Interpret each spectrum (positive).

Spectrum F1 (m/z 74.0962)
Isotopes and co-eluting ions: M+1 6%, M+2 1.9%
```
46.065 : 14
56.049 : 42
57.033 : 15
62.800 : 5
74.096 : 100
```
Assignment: Ion formula C4H12N+; adduct and structure open. This scan alone may not settle the call. Elutes at 13.2 min. Collision energy 50.

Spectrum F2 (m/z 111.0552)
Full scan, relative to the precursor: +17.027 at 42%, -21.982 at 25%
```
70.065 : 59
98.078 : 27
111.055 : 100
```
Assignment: Ion formula C5H7N2O+; adduct and structure open. May be an in-source fragment. Elutes at 13.2 min. Collision energy 50.

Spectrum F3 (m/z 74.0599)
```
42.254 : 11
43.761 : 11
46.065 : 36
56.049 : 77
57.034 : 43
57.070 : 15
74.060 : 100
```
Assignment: Likely formula C3H7NO ([M+H]+, ion C3H8NO+). (p = 0.88) The spectrum may be mixed. Elutes at 13.2 min. Collision energy 50.
Peak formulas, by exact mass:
  46.065 C2H8N+
  56.049 C3H6N+
  57.034 C3H5O+
  74.060 C3H8NO+ precursor
Structure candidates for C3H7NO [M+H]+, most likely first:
  Aminoacetone, CC(=O)CN: 0.39
  Propanamide, CCC(N)=O: 0.09
  2-aminoprop-2-en-1-ol, C=C(N)CO: 0.03
  not listed: 0.49

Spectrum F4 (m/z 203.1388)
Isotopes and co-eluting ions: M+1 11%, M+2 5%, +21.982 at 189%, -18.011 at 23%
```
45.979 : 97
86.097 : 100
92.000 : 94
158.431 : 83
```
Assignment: Ion formula C9H19N2O3+; adduct and structure open. This scan alone may not settle the call. Elutes at 13.2 min. Collision energy 50.

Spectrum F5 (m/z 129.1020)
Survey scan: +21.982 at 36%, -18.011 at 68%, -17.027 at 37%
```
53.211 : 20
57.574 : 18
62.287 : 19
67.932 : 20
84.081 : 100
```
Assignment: Likely formula C6H12N2O ([M+H]+, ion C6H13N2O+). Class: Carboxylic acids and derivatives. This scan alone may not settle the call. (p = 0.79). Elutes at 13.2 min. Collision energy 50.
Peak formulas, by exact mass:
  84.081 C5H10N+
Structure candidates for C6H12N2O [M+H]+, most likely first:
  NC1CCCCNC1=O: 0.31
  not listed: 0.69

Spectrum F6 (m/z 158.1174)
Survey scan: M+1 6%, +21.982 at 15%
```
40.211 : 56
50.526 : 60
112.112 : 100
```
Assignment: Ion formula C8H16NO2+; adduct and structure open. This scan alone may not settle the call. Much of the strong signal is not assigned to this ion. Elutes at 13.1 min. Collision energy 50.

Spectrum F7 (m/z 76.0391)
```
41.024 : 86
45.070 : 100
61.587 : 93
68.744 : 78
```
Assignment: Tentative composition C2H6NO2+. This scan alone may not settle the call. Much of the strong signal is not assigned to this ion. Elutes at 13.2 min. Collision energy 50.

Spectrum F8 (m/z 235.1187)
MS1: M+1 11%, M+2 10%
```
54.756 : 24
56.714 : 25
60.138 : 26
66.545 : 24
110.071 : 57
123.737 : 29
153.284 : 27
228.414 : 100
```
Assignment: Ion formula C11H15N4O2+; adduct and structure open. This scan alone may not settle the call. Much of the strong signal is not assigned to this ion. Elutes at 13.2 min. Collision energy 50.

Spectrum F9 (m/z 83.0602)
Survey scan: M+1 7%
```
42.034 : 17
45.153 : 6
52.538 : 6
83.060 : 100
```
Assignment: Ion formula C4H7N2+; adduct and structure open. This scan alone may not settle the call. (p = 0.98). Elutes at 13.1 min. Collision energy 50.
Peak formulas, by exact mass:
  42.034 C2H4N+
  83.060 C4H7N2+ precursor

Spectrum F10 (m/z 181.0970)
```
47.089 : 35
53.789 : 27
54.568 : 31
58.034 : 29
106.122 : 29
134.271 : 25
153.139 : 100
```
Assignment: Ion formula C9H13N2O2+; adduct and structure open. This scan alone may not settle the call. Much of the strong signal is not assigned to this ion. The spectrum may be mixed. Elutes at 13.1 min. Collision energy 50.

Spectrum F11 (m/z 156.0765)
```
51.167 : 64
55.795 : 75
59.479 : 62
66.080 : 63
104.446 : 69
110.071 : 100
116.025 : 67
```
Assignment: Likely formula C6H9N3O2 ([M+H]+, ion C6H10N3O2+). Much of the strong signal is not assigned to this ion. The spectrum may be mixed. Elutes at 13.1 min. Collision energy 50.

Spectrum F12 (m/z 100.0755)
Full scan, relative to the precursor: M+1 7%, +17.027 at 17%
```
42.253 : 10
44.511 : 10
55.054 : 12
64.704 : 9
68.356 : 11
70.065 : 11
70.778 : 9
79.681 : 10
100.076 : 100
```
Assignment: Ion formula C5H10NO+; adduct and structure open. May be an in-source fragment. Elutes at 13.2 min. Collision energy 50.

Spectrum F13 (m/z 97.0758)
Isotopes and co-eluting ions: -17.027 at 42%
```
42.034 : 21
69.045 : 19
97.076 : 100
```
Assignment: Likely formula C5H8N2 ([M+H]+, ion C5H9N2+). (p = 0.80). Elutes at 13.2 min. Collision energy 50.
Peak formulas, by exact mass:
  42.034 C2H4N+
  69.045 C3H5N2+
  97.076 C5H9N2+ precursor

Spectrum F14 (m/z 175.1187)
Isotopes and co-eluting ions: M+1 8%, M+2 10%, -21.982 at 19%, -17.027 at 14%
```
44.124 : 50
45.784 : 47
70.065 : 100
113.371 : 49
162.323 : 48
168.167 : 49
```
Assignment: Ion formula C6H15N4O2+; adduct and structure open. This scan alone may not settle the call. Much of the strong signal is not assigned to this ion. Elutes at 13.2 min. Collision energy 50.

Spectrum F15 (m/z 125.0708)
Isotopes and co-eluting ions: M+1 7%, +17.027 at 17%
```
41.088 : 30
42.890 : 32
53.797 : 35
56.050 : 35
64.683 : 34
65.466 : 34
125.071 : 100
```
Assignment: Ion formula C6H9N2O+; adduct and structure open. This ion alone may not settle the call. Elutes at 13.2 min. Collision energy 50.

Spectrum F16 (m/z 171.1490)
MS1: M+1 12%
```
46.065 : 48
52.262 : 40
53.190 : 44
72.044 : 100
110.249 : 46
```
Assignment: Likely formula C9H18N2O ([M+H]+, ion C9H19N2O+). This scan alone may not settle the call. (p = 0.82). Elutes at 13.2 min. Collision energy 50.
Peak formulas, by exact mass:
  46.065 C2H8N+
  72.044 C3H6NO+

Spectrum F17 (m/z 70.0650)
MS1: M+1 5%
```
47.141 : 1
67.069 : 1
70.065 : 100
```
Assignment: Ion formula C4H8N+; adduct and structure open. This scan alone may not settle the call. Elutes at 13.2 min. Collision energy 50.

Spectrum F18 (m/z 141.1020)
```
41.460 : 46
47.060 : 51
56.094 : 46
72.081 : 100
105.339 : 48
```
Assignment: Ion formula C7H13N2O+; adduct and structure open. This scan alone may not settle the call. (p = 0.93) The spectrum may be mixed. Elutes at 13.2 min. Collision energy 50.
Peak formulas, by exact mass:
  72.081 C4H10N+

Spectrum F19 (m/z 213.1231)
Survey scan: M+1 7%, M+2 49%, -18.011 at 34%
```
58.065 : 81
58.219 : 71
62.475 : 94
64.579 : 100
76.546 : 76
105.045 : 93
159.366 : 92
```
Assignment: Ion formula C10H17N2O3+; adduct and structure open. This scan alone may not settle the call. Much of the strong signal is not assigned to this ion. Elutes at 13.1 min. Collision energy 50.

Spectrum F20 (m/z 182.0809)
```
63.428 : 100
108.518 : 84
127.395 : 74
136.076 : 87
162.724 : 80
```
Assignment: Ion formula C9H12NO3+; adduct and structure open. This scan alone may not settle the call. Much of the strong signal is not assigned to this ion. The spectrum may be mixed. Elutes at 13.2 min. Collision energy 50.

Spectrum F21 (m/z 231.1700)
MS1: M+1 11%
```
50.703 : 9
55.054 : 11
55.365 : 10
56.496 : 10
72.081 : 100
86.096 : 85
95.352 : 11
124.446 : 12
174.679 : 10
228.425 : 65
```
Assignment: Tentatively ValylIsoleucine, CCC(C)C(NC(=O)C(N)C(C)C)C(=O)O or a related isomer (C11H22N2O3, [M+H]+). Class: Carboxylic acids and derivatives. (p = 0.55). Elutes at 13.2 min. Collision energy 50.
Peak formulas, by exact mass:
  55.054 C4H7+
  72.081 C4H10N+
  86.096 C5H12N+

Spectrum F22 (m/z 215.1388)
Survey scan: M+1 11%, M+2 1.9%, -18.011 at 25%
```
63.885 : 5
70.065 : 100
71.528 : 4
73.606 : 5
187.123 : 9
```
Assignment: Tentative composition C10H19N2O3+. Class: Carboxylic acids and derivatives. (p = 0.88). Elutes at 13.1 min. Collision energy 50.
Peak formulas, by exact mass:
  70.065 C4H8N+

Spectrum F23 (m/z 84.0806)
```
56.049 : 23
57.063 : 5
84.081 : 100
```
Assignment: Likely formula C5H9N ([M+H]+, ion C5H10N+). This scan alone may not settle the call. (p = 0.78). Elutes at 13.2 min. Collision energy 50.
Peak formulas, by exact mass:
  56.049 C3H6N+
  84.081 C5H10N+ precursor
Structure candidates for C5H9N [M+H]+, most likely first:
  Pentanenitrile, CCCCC#N: 0.35
  2-Methylbutyronitrile, CCC(C)C#N: 0.07
  2-ethyl-3-methyl-2H-azirine, CCC1N=C1C: 0.05
  not listed: 0.53

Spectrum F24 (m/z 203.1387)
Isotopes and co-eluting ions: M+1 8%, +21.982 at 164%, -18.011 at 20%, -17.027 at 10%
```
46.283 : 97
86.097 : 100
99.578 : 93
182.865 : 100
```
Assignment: Ion formula C9H19N2O3+; adduct and structure open. This scan alone may not settle the call. Much of the strong signal is not assigned to this ion. Elutes at 13.1 min. Collision energy 50.

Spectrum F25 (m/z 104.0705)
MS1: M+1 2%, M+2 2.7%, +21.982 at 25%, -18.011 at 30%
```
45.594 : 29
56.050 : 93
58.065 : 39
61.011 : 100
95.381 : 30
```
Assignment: Likely formula C4H9NO2 ([M+H]+, ion C4H10NO2+). Much of the strong signal is not assigned to this ion. Elutes at 13.2 min. Collision energy 50.

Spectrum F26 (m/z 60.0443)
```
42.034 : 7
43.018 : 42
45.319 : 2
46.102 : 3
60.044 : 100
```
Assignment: Tentatively Acetamide, CC(N)=O or a related isomer (C2H5NO, [M+H]+). Class: Carboximidic acids and derivatives. (p = 0.52). Elutes at 13.2 min. Collision energy 50.
Peak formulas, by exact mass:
  42.034 C2H4N+
  43.018 C2H3O+
  60.044 C2H6NO+ precursor
Structure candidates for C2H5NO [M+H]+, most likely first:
  Acetamide, CC(N)=O: 0.48
  not listed: 0.52

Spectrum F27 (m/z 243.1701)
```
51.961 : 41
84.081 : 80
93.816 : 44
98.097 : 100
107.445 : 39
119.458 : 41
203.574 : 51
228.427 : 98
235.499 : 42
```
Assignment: Tentative composition C12H23N2O3+. Much of the strong signal is not assigned to this ion. The spectrum may be mixed. Elutes at 13.2 min. Collision energy 50.

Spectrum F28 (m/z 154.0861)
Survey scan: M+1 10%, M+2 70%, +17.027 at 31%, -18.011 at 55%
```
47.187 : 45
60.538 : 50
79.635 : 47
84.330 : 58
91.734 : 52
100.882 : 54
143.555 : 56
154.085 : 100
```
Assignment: Ion formula C8H12NO2+; adduct and structure open. This scan alone may not settle the call. Much of the strong signal is not assigned to this ion. Elutes at 13.1 min. Collision energy 50.

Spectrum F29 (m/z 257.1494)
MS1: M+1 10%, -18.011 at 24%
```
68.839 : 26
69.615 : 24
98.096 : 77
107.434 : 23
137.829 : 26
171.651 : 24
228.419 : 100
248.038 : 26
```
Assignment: Tentative composition C12H21N2O4+. This scan alone may not settle the call. Much of the strong signal is not assigned to this ion. Elutes at 13.1 min. Collision energy 50.

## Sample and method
MS platform: Thermo Orbitrap Exploris 240
Run type: blank
Sample metadata: material: Bacterial cells
Dataset: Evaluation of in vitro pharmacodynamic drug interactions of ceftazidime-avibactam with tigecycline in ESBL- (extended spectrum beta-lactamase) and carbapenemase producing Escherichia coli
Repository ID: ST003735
